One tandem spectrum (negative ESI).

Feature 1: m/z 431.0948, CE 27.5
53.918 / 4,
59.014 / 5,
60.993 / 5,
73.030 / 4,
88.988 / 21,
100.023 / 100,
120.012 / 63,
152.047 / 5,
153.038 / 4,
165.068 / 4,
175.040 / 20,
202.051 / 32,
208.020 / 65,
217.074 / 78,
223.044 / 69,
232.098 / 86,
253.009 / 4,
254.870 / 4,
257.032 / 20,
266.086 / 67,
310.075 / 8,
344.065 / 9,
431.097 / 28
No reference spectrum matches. Candidate ion formulas, none certain: C17H23N2O7S2-, score 0.10. Low-mass fragments fit 59.014 C2H3O2-.

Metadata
Organism listed for the study: Selaginella moellendorffii
MS platform: Q Exactive
Data set: Reference metabolome of Selaginella moellendorffii, several tissues, redundant spectra removed
